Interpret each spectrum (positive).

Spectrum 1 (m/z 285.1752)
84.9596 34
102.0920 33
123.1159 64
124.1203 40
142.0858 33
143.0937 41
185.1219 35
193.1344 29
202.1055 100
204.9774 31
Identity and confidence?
By mass alone: 102.0920 C5H12NO+. tR 10.1 min.

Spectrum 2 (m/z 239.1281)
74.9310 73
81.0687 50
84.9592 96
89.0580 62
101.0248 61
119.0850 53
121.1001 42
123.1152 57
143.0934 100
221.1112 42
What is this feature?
By mass alone: 119.0850 C9H11+. tR 10.1 min.

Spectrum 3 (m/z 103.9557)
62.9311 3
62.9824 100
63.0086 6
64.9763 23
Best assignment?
Likely inorganic or metal-containing ion. tR 10.1 min.

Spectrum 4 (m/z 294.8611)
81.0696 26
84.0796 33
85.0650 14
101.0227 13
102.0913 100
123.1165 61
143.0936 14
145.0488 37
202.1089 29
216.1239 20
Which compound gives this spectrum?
By mass alone: 85.0650 C5H9O+, 81.0696 C6H9+. tR 10.1 min.

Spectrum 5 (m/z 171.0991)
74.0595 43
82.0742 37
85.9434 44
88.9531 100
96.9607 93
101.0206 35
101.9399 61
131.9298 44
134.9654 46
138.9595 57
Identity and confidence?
Unassigned. tR 10.1 min.

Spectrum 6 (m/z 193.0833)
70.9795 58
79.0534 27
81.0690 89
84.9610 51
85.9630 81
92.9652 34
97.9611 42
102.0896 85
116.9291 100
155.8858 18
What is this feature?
By mass alone: 81.0690 C6H9+, 79.0534 C6H7+. tR 10.1 min.

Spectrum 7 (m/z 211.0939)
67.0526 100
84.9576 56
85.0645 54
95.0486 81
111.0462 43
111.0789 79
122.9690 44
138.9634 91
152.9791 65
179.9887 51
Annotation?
Best ion formula, uncertain: C9H16NaO4+. Much of the strong signal is not assigned to this ion. tR 10.2 min.

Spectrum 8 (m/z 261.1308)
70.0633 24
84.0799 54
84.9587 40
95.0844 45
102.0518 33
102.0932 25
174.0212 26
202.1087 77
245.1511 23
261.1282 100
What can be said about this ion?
By mass alone: 84.0799 C5H10N+. Possible markers: 84.0799 (lysine or pipecolate immonium). tR 10.2 min.

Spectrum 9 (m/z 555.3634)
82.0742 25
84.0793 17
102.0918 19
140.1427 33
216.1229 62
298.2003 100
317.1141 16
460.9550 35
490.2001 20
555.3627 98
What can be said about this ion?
By mass alone: 140.1427 C9H18N+, 102.0918 C5H12NO+. tR 10.2 min.

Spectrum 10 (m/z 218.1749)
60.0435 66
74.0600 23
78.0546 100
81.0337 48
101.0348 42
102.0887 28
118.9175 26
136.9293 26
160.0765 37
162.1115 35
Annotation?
Ion C11H24NO3+, likely [M+H]+ of C11H23NO3; structure open. tR 10.2 min.
Peak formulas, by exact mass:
  60.0435 C2H6NO+
  74.0600 C3H8NO+
  78.0546 C2H8NO2+
  81.0337 C5H5O+
  162.1115 C7H16NO3+

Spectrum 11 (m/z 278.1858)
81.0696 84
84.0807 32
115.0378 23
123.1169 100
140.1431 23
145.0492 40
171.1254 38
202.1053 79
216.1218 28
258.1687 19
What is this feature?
By mass alone: 140.1431 C9H18N+, 123.1169 C9H15+, 84.0807 C5H10N+, 81.0696 C6H9+. Possible markers: 84.0807 (lysine or pipecolate immonium). tR 10.2 min.

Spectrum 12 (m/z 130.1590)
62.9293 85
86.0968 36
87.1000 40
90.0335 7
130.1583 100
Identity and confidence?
Composition C8H20N+; not identified further. tR 10.2 min.

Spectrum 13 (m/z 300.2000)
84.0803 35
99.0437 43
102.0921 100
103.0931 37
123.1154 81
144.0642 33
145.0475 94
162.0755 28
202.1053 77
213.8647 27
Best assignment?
By mass alone: 102.0921 C5H12NO+, 84.0803 C5H10N+. Possible markers: 84.0803 (lysine or pipecolate immonium). tR 10.2 min.

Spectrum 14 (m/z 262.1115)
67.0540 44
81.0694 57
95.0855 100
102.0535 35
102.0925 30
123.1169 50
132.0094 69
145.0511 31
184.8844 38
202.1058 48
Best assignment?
By mass alone: 123.1169 C9H15+, 95.0855 C7H11+, 81.0694 C6H9+, 67.0540 C5H7+. tR 10.3 min.

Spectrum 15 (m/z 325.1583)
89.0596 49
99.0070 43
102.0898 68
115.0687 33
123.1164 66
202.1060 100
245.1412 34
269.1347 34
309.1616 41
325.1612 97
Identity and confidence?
By mass alone: 123.1164 C9H15+, 99.0070 C4H3O3+, 89.0596 C4H9O2+. Possible markers: 89.0596 (polyethylene glycol unit). tR 10.3 min.

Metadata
Sample origin: Homo sapiens
Instrument: 6540 Q-TOF LC/MS
Study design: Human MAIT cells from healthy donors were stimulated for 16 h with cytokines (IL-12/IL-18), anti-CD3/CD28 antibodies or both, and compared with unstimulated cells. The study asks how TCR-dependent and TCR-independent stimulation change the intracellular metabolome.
Sample: material: MAIT cells (CD161+ TCR Va7.2+), intracellular extract; treatment: IL-12/IL-18 plus anti-CD3/CD28; time: 16 h
Project: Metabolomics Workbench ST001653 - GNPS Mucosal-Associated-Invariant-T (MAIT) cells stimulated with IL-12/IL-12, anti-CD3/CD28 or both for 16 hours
